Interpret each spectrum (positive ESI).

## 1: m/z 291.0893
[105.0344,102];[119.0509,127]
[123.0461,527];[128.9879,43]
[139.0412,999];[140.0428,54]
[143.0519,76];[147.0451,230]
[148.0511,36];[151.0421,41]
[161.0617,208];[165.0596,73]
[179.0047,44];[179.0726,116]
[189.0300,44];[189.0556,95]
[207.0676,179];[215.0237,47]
[M+H]+ of C15H14O6, probably epicatechin, Oc1cc(O)c2c(c1)OC(c1ccc(O)c(O)c1)C(O)C2. Class: Flavonoids. Estimated probability 0.82. Observed at 1.3 min.
Assigned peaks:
105.0344 C7H5O+
119.0509 C8H7O+
123.0461 C7H7O2+
139.0412 C7H7O3+
143.0519 C10H7O+
147.0451 C9H7O2+
161.0617 C10H9O2+
179.0726 C10H11O3+
189.0556 C11H9O3+
207.0676 C11H11O4+ loss of C4H4O2
Possible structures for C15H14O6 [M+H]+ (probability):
epicatechin, Oc1cc(O)c2c(c1)OC(c1ccc(O)c(O)c1)C(O)C2: 82%
something else: 18%

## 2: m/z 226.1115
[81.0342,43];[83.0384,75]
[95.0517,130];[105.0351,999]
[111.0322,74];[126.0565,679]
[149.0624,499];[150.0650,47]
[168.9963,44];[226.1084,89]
Tentative formulas, best first: C8H20NO4S+, score 0.39. Observed at 1.4 min.

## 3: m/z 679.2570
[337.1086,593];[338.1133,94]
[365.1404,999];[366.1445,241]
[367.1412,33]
Tentative formulas, best first: C33H43O15+, score 0.30; C31H44NaO15+, score 0.09. Observed at 1.4 min.

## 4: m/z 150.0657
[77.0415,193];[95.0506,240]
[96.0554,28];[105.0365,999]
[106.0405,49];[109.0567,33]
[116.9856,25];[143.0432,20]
Likely formula C7H7N3O ([M+H]+, ion C7H8N3O+). Some main peaks are unassigned, so the spectrum may be mixed. Observed at 1.7 min.

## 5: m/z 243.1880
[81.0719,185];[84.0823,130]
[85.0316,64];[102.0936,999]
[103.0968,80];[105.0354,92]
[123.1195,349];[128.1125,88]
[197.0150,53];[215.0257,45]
Small ions: 123.1195 C9H15+, 84.0823 C5H10N+, 81.0719 C6H9+. Observed at 1.9 min.

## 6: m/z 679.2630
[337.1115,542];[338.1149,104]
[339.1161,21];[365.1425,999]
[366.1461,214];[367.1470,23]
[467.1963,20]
Tentative formulas, best first: C33H43O15+, score 0.29. Observed at 1.9 min.

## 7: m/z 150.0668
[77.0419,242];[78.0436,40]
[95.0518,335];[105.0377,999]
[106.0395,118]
Likely formula C7H7N3O ([M+H]+, ion C7H8N3O+). Some main peaks are unassigned, so the spectrum may be mixed. Observed at 2.2 min.

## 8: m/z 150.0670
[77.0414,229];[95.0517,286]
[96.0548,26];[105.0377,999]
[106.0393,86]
Likely formula C7H7N3O ([M+H]+, ion C7H8N3O+). Some main peaks are unassigned, so the spectrum may be mixed. Observed at 2.2 min.

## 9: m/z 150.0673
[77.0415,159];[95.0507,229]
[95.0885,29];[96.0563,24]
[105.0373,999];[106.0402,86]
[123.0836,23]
Likely formula C7H7N3O ([M+H]+, ion C7H8N3O+). Some main peaks are unassigned, so the spectrum may be mixed. Observed at 2.4 min.

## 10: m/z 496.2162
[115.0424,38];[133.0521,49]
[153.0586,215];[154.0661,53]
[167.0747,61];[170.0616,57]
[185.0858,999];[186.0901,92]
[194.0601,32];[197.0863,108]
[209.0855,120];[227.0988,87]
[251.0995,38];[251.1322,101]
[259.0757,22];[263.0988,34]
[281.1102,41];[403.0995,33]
Tentative formulas, best first: C28H34NO5S+, score 0.12. Observed at 2.5 min.

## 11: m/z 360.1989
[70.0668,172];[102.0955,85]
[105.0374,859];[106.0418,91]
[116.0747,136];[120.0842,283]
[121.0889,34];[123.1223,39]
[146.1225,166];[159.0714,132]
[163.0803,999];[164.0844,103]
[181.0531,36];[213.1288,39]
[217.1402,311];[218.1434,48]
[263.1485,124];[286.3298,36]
Best ion formula, uncertain: C17H30NO7+. This scan alone may not settle the call. Some main peaks are unassigned, so the spectrum may be mixed. Observed at 2.8 min.

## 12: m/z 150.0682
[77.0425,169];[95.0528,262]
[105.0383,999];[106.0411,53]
Best ion formula, uncertain: C7H8N3O+. This scan alone may not settle the call. Some main peaks are unassigned, so the spectrum may be mixed. Observed at 2.8 min.

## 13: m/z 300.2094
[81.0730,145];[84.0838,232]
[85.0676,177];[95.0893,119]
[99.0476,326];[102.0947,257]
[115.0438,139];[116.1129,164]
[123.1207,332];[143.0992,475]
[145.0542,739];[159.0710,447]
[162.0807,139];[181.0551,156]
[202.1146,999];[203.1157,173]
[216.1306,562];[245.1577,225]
Tentative formulas, best first: C16H31NO2P+, score 0.29. Observed at 2.9 min.

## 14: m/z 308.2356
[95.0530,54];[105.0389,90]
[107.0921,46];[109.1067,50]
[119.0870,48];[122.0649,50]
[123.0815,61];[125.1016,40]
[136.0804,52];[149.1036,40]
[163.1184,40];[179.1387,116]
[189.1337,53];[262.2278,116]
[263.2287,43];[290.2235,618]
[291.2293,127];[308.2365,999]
Tentative formulas, best first: C17H30N3O2+, score 0.45. Observed at 4.3 min.

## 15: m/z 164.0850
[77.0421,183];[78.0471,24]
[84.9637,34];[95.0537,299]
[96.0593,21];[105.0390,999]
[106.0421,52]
Tentative formulas, best first: C5H14N3OS+, score 0.19. Observed at 4.5 min.

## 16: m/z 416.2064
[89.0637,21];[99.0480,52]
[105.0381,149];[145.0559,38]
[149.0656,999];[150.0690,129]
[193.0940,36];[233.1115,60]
Best ion formula, uncertain: C23H30NO6+. This ion alone may not settle the call. Some main peaks are unassigned, so the spectrum may be mixed. Observed at 4.5 min.

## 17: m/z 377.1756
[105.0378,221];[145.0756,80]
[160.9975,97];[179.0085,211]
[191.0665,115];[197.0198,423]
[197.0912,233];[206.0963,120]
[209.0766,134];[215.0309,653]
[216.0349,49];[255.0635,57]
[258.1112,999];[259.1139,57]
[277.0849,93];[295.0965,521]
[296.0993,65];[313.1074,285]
Tentative formulas, best first: C16H29N2O6S+, score 0.08. Observed at 4.6 min.

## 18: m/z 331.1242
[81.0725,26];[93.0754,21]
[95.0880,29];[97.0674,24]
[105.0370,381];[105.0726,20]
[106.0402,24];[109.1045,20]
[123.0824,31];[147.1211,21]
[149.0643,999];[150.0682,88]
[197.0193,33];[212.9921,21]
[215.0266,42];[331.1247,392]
Tentative formulas, best first: C16H19N4O2S+, score 0.09. Observed at 4.8 min.

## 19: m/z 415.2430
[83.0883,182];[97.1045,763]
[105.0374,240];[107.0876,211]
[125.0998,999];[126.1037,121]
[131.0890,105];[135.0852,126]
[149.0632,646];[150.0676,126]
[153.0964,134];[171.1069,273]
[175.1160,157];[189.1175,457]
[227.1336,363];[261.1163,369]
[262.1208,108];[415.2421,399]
Best ion formula, uncertain: C23H36NaO5+. This ion alone may not settle the call. Some main peaks are unassigned, so the spectrum may be mixed. Observed at 4.8 min.

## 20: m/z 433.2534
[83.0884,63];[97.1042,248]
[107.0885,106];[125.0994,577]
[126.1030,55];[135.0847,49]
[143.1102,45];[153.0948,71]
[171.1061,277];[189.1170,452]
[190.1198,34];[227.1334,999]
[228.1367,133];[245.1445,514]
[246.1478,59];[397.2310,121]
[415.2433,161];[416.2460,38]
Losses from the precursor: H2O to 415.2433, 2 H2O to 397.2310. Observed at 4.9 min.

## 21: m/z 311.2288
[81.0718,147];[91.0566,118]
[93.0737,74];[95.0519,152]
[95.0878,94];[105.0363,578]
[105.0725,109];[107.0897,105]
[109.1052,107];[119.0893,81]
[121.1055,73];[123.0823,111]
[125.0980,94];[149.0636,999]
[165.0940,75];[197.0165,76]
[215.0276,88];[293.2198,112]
Losses from the precursor: H2O to 293.2198. Small ions: 95.0878 C7H11+, 81.0718 C6H9+. Observed at 4.9 min.

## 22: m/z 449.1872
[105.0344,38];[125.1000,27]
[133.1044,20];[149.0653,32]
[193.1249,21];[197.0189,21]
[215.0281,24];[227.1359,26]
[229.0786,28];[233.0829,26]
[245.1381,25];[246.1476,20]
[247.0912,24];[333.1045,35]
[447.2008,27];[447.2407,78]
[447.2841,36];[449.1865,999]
No confident match or formula. Observed at 5.0 min.

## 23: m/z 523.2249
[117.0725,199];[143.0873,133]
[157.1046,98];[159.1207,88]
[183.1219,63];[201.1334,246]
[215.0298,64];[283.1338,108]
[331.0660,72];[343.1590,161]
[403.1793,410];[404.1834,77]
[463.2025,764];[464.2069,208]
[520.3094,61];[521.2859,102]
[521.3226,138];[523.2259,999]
Losses from the precursor: C2H4O2 to 463.2025, C6H12O6 to 343.1590. Observed at 5.0 min.

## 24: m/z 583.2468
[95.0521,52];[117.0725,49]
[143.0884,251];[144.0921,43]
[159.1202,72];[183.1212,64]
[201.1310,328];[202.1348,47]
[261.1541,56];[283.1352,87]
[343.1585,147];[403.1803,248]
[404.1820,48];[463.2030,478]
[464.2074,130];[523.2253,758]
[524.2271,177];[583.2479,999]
Best ion formula, uncertain: C28H39O13+. This scan alone may not settle the call. Estimated probability 0.65. Observed at 5.1 min.
Assigned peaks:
117.0725 C9H9+
201.1310 C14H17O+
283.1352 C18H19O3+
403.1803 C22H27O7+
463.2030 C24H31O9+
523.2253 C26H35O11+ loss of C2H4O2
583.2479 precursor

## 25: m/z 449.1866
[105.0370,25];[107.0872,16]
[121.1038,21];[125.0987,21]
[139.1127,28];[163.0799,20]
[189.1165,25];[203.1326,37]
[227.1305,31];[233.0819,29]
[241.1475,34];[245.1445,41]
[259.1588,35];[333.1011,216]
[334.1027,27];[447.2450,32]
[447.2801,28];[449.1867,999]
Small ions: 125.0987 C8H13O+, 121.1038 C9H13+, 107.0872 C8H11+. Observed at 5.1 min.

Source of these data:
Organism: Homo sapiens
MS platform: maXis
Preparation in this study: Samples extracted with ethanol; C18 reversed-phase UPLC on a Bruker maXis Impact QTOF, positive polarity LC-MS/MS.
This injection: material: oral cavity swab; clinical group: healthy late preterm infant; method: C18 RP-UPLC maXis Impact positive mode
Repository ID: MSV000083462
